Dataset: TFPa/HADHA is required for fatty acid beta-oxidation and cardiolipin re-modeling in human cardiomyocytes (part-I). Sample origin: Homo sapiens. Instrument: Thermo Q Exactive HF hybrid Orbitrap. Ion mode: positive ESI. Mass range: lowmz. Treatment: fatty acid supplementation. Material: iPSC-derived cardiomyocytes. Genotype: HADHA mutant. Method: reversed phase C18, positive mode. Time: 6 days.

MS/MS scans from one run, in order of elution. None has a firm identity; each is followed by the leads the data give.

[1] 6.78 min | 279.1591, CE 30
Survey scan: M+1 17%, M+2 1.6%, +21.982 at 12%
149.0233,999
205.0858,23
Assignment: [M+H]+ of C16H22O4; a weak lead is Dibutyl phthalate, CCCCOC(=O)c1ccccc1C(=O)OCCCC or something close to it.
Annotated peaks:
- 149.0233 C8H5O3+
Chance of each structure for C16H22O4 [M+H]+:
- Dibutyl phthalate, CCCCOC(=O)c1ccccc1C(=O)OCCCC 0.44
- Diisobutyl phthalate, CC(C)COC(=O)c1ccccc1C(=O)OCC(C)C 0.06
- Octyl hydrogen phthalate, CCCCCCCCOC(=O)c1ccccc1C(=O)O 0.05
- MEHP, CCCCC(CC)COC(=O)c1ccccc1C(=O)O 0.03
- something else 0.42

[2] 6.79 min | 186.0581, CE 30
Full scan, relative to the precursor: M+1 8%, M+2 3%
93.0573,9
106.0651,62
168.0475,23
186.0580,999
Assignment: Ion formula probably C8H12NO2S+. The call may need more than this one scan.
Annotated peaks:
- 93.0573 C6H7N+•
- 106.0651 C7H8N+ loss of CH4O2S
- 168.0475 C8H10NOS+ loss of H2O
- 186.0580 C8H12NO2S+ (precursor)

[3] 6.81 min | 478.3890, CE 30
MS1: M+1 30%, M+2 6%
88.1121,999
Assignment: Ion formula probably C29H52NO4+.
Annotated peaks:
- 88.1121 C5H14N+

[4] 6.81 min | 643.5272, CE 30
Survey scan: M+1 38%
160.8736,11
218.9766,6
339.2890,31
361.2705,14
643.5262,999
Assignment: Ion C39H72NaO5+, likely [M+Na]+ of C39H72O5; structure open. Class: Glycerolipids.
Annotated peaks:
- 339.2890 C21H39O3+
- 361.2705 C21H38NaO3+
- 643.5262 C39H72NaO5+ (precursor)

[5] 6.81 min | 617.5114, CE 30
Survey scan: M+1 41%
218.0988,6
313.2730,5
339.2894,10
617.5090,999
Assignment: Ion C37H70NaO5+, likely [M+Na]+ of C37H70O5; structure open. Class: Glycerolipids.
Annotated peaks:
- 313.2730 C19H37O3+
- 339.2894 C21H39O3+
- 617.5090 C37H70NaO5+ (precursor)

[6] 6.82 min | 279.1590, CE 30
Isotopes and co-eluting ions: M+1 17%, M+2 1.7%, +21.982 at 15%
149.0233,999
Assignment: [M+H]+ of C16H22O4; a weak lead is Dibutyl phthalate, CCCCOC(=O)c1ccccc1C(=O)OCCCC or something close to it. Class: Benzene and substituted derivatives.
Annotated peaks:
- 149.0233 C8H5O3+
Chance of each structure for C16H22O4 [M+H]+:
- Dibutyl phthalate, CCCCOC(=O)c1ccccc1C(=O)OCCCC 0.44
- Diisobutyl phthalate, CC(C)COC(=O)c1ccccc1C(=O)OCC(C)C 0.06
- Octyl hydrogen phthalate, CCCCCCCCOC(=O)c1ccccc1C(=O)O 0.05
- something else 0.45

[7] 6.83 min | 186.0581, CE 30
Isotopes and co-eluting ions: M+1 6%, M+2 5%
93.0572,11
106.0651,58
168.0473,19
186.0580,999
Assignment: Ion formula probably C8H12NO2S+. The call may need more than this one scan.
Annotated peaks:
- 93.0572 C6H7N+•
- 106.0651 C7H8N+ loss of CH4O2S
- 168.0473 C8H10NOS+ loss of H2O
- 186.0580 C8H12NO2S+ (precursor)

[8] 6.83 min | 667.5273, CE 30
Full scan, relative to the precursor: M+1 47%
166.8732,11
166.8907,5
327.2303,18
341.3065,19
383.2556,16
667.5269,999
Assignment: Ion formula probably C41H72NaO5+.

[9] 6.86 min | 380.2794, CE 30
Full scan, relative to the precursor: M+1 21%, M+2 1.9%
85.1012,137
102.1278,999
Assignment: Ion formula probably C22H38NO4+.
Annotated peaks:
- 85.1012 C6H13+
- 102.1278 C6H16N+

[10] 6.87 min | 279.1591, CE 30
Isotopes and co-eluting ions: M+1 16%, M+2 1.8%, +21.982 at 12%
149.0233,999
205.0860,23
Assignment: [M+H]+ of C16H22O4; a weak lead is Dibutyl phthalate, CCCCOC(=O)c1ccccc1C(=O)OCCCC or something close to it. Class: Benzene and substituted derivatives.
Annotated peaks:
- 149.0233 C8H5O3+
Chance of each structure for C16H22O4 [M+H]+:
- Dibutyl phthalate, CCCCOC(=O)c1ccccc1C(=O)OCCCC 0.44
- Diisobutyl phthalate, CC(C)COC(=O)c1ccccc1C(=O)OCC(C)C 0.06
- Octyl hydrogen phthalate, CCCCCCCCOC(=O)c1ccccc1C(=O)O 0.05
- MEHP, CCCCC(CC)COC(=O)c1ccccc1C(=O)O 0.03
- something else 0.42

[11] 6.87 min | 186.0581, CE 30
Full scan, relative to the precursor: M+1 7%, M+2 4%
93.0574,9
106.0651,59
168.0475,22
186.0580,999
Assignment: Ion formula probably C8H12NO2S+. The call may need more than this one scan.
Annotated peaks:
- 93.0574 C6H7N+•
- 106.0651 C7H8N+ loss of CH4O2S
- 168.0475 C8H10NOS+ loss of H2O
- 186.0580 C8H12NO2S+ (precursor)

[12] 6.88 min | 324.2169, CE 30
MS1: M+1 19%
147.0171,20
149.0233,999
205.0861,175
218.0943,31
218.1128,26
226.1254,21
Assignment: [M+NH4]+ of C18H26O4; a weak lead is 2-O-(3-methylbutyl) 1-O-pentyl benzene-1,2-dicarboxylate, CCCCCOC(=O)c1ccccc1C(=O)OCCC(C)C or something close to it. Class: Benzene and substituted derivatives.
Annotated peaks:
- 149.0233 C8H5O3+

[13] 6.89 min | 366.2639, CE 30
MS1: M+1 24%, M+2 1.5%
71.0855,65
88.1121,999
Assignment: Ion formula probably C21H36NO4+.
Annotated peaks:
- 71.0855 C5H11+
- 88.1121 C5H14N+

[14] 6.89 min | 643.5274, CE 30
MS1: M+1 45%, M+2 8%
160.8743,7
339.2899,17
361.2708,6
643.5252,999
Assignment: Ion C39H72NaO5+, likely [M+Na]+ of C39H72O5; structure open. Class: Glycerolipids.
Annotated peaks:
- 339.2899 C21H39O3+
- 361.2708 C21H38NaO3+
- 643.5252 C39H72NaO5+ (precursor)

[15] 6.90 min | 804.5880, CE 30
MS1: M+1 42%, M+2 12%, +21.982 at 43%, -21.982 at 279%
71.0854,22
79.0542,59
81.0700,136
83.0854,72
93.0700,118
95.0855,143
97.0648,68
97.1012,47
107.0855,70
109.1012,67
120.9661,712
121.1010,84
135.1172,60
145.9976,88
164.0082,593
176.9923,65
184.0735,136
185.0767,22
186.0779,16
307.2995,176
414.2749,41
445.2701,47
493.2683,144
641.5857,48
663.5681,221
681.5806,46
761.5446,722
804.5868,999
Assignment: Ion formula probably C45H84NNaO7P+. Class: Glycerophospholipids.
Annotated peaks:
- 79.0542 C6H7+
- 81.0700 C6H9+
- 83.0854 C6H11+
- 93.0700 C7H9+
- 95.0855 C7H11+
- 97.0648 C6H9O+
- 97.1012 C7H13+
- 107.0855 C8H11+
- 109.1012 C8H13+
- 121.1010 C9H13+
- 135.1172 C10H15+
- 145.9976 C2H6NNaO3P+
- 164.0082 C2H8NNaO4P+
- 176.9923 C3H7NaO5P+
- 307.2995 C21H39O+
- 414.2749 C20H42NNaO4P+
- 493.2683 C25H43NaO6P+
- 663.5681 C43H76NaO3+
- 761.5446 C43H79NaO7P+ loss of C2H5N
- 804.5868 C45H84NNaO7P+ (precursor)

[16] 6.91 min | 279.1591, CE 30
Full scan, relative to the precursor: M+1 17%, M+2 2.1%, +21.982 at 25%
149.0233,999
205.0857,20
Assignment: [M+H]+ of C16H22O4; a weak lead is Dibutyl phthalate, CCCCOC(=O)c1ccccc1C(=O)OCCCC or something close to it.
Annotated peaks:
- 149.0233 C8H5O3+
Chance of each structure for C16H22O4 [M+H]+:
- Dibutyl phthalate, CCCCOC(=O)c1ccccc1C(=O)OCCCC 0.44
- Diisobutyl phthalate, CC(C)COC(=O)c1ccccc1C(=O)OCC(C)C 0.06
- Octyl hydrogen phthalate, CCCCCCCCOC(=O)c1ccccc1C(=O)O 0.04
- MEHP, CCCCC(CC)COC(=O)c1ccccc1C(=O)O 0.04
- something else 0.42

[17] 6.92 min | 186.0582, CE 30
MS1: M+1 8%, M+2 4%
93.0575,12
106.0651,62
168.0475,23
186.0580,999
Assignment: Ion formula probably C8H12NO2S+. The call may need more than this one scan.
Annotated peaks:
- 93.0575 C6H7N+•
- 106.0651 C7H8N+ loss of CH4O2S
- 168.0475 C8H10NOS+ loss of H2O
- 186.0580 C8H12NO2S+ (precursor)

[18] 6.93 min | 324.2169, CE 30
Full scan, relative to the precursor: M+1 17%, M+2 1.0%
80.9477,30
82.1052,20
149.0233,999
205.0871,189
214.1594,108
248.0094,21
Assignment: Ion C18H30NO4+, likely [M+NH4]+ of C18H26O4; structure open. Class: Benzene and substituted derivatives.
Annotated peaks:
- 149.0233 C8H5O3+
- 214.1594 C15H20N+
Chance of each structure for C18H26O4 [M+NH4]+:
- 1-O-butyl 2-O-hexyl benzene-1,2-dicarboxylate, CCCCCCOC(=O)c1ccccc1C(=O)OCCCC 0.12
- something else 0.88

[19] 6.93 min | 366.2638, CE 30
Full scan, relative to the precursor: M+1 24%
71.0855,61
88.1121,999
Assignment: Ion formula probably C21H36NO4+.
Annotated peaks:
- 71.0855 C5H11+
- 88.1121 C5H14N+
